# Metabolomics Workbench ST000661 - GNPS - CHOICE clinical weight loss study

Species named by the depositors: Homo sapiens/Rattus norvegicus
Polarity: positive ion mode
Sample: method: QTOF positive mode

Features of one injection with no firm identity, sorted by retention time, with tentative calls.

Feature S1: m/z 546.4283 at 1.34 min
{"msms": [[86.098, 5, "C5H12N+"], [104.108, 25, "C5H14NO+"], [105.112, 8], [125.001, 7, "C2H6O4P+"], [184.074, 100, "C5H15NO4P+"], [185.077, 41], [186.078, 27], [528.337, 55], [544.618, 8]]}
Result: Tentative composition C30H61NO5P+.

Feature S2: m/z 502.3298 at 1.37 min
{"msms": [[62.061, 3], [91.055, 2], [119.086, 5, "C9H11+"], [133.099, 3], [145.100, 3], [147.118, 3], [166.058, 3], [185.132, 5, "C14H17+"], [199.147, 4], [203.182, 10], [269.238, 6], [287.240, 6, "C20H31O+"], [330.274, 3], [330.288, 9], [361.246, 3], [361.275, 100, "C23H37O3+"], [441.234, 7], [443.242, 5], [443.259, 6, "C23H40O6P+ loss of C3H9N"], [459.242, 5], [484.281, 41], [484.308, 3], [500.700, 6], [500.745, 5]]}
Result: A weak lead: LPC 18:2, C26H50NO7P, [M+H-H2O]+. This ion alone may not settle the call.

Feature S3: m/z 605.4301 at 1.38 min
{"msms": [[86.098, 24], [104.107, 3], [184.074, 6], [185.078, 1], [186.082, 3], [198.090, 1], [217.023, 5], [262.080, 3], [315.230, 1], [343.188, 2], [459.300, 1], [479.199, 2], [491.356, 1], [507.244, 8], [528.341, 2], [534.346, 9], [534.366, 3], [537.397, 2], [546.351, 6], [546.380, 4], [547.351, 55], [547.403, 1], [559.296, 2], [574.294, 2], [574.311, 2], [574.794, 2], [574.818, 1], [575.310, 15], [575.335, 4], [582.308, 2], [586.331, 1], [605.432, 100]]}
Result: Fragments with one fitting formula: 104.107 C5H14NO+, 86.098 C5H12N+. No formula scored well. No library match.

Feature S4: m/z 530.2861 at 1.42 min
{"msms": [[57.042, 1], [67.057, 3], [95.087, 3, "C7H11+"], [103.039, 7, "C4H7O3+"], [104.107, 8, "C5H14NO+"], [105.072, 2], [119.089, 1], [124.999, 10, "C2H6O4P+"], [184.074, 52, "C5H15NO4P+"], [389.269, 74, "C24H37O4+"], [455.187, 6], [471.262, 29], [479.189, 25], [520.336, 10], [530.288, 100, "C26H45NO8P+ precursor"]]}
Result: Composition C26H45NO8P+; not identified further. Class: Glycerophospholipids. This scan alone may not settle the call.

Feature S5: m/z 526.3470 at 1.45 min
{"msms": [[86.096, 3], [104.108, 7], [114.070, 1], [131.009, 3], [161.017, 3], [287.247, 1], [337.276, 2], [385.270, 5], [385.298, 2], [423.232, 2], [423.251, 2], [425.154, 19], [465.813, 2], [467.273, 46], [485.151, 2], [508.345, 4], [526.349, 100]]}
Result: Precursor loses C3H9N to 467.273. Fragments with one fitting formula: 104.108 C5H14NO+, 86.096 C5H12N+. No formula scored well. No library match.

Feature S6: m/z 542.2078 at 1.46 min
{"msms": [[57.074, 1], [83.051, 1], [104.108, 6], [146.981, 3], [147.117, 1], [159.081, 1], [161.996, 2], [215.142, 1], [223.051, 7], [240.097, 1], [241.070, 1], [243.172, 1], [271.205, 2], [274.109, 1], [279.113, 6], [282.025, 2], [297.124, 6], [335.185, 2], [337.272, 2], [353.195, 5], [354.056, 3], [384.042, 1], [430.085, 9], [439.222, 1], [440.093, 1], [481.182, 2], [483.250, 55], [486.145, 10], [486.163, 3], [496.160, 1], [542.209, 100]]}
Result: Precursor loses C4H8 to 486.145. Fragments with one fitting formula: 104.108 C5H14NO+. No formula scored well. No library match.

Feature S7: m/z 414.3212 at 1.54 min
{"msms": [[57.075, 5], [71.093, 3], [89.064, 2], [89.074, 2], [121.066, 11, "C8H9O+"], [133.081, 3], [133.090, 1], [165.090, 11, "C10H13O2+"], [183.103, 2], [209.117, 9, "C12H17O3+"], [247.216, 2], [271.155, 100, "C14H23O5+"], [290.099, 3], [291.239, 6], [293.010, 1], [294.003, 1], [397.298, 64, "C23H41O5+ loss of NH3"], [397.327, 4], [414.324, 35, "C23H44NO5+ precursor"]]}
Result: Tentatively CCCCCCC(C)(C)c1ccc(OCCOCCOCCOCCO)cc1 or a related isomer (C23H40O5, [M+NH4]+).
Candidates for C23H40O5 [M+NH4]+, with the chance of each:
- CCCCCCC(C)(C)c1ccc(OCCOCCOCCOCCO)cc1 0.41
- nonoxynol 4, CCCCCCCCCc1ccc(OCCOCCOCCOCCO)cc1 0.10
- not listed 0.49

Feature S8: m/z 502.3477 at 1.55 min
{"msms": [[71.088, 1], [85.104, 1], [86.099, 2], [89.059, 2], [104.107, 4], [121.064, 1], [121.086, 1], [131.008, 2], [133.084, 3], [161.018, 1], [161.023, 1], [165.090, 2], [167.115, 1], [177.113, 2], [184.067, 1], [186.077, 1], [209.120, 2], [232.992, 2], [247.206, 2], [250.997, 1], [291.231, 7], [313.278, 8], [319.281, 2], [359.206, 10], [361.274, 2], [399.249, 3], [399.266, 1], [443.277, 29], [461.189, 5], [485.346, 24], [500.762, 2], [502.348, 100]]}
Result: Precursor loses C3H9N to 443.277. Fragments with one fitting formula: 104.107 C5H14NO+, 89.059 C4H9O2+. No formula scored well. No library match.

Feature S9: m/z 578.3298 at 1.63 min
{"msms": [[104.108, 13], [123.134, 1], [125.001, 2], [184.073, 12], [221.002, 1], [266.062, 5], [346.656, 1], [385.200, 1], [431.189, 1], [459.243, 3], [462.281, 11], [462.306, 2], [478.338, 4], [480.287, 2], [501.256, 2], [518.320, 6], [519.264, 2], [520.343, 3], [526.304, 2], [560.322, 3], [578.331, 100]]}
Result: Precursor loses H2O to 560.322. Fragments with one fitting formula: 104.108 C5H14NO+. No formula scored well. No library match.

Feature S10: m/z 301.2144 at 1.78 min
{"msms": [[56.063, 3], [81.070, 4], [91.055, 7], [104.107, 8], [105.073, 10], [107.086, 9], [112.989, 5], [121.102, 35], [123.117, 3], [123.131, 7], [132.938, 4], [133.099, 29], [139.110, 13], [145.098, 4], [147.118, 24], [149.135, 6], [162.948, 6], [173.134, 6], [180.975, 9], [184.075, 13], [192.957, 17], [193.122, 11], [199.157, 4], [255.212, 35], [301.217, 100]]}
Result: Fragments with one fitting formula: 147.118 C11H15+, 123.117 C9H15+, 121.102 C9H13+, 107.086 C8H11+, 104.107 C5H14NO+, 91.055 C7H7+, 81.070 C6H9+. No formula scored well. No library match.

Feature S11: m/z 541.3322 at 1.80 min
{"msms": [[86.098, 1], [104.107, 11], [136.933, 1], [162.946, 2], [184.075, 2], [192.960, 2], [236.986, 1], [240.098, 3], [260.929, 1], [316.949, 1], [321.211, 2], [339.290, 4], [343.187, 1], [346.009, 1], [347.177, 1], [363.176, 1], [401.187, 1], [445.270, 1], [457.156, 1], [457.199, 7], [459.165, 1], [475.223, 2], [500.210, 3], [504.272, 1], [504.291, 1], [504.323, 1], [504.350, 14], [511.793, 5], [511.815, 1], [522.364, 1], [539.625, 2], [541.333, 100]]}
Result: Fragments with one fitting formula: 104.107 C5H14NO+, 86.098 C5H12N+. No formula scored well. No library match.

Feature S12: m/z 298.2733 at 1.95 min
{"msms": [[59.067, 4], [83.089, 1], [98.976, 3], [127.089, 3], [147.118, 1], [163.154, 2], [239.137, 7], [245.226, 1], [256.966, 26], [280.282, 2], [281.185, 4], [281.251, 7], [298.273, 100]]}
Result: Tentative composition C18H36NO2+. This scan alone may not settle the call.

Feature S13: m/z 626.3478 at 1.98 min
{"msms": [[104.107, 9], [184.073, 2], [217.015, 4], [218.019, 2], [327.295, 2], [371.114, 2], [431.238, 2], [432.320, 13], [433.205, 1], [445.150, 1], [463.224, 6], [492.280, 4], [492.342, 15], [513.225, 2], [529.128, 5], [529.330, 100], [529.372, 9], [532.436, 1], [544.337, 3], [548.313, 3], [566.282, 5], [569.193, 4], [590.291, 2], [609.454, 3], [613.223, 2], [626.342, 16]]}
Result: Fragments with one fitting formula: 104.107 C5H14NO+. Formula candidates: C32H53NO9P+, score 0.17. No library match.

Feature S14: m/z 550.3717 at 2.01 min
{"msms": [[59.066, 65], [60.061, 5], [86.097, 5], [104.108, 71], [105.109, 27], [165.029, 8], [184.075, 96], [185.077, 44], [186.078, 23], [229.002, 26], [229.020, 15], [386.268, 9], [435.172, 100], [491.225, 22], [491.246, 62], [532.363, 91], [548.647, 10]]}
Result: Precursor loses H2O to 532.363. Fragments with one fitting formula: 104.108 C5H14NO+, 86.097 C5H12N+. No formula scored well. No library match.

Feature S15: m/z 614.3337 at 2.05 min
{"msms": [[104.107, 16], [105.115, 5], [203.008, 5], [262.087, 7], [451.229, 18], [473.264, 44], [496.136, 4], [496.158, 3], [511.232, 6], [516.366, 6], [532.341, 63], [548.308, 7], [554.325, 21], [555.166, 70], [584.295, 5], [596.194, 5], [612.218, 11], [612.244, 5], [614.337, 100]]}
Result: Fragments with one fitting formula: 105.115 C3H13N4+, 104.107 C5H14NO+. No formula scored well. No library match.

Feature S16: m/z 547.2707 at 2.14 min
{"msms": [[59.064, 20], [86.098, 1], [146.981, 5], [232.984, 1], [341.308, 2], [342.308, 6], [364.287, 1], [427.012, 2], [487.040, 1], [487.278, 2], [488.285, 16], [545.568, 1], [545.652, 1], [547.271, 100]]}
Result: Tentative composition C25H45N2O7P2+. This ion alone may not settle the call.
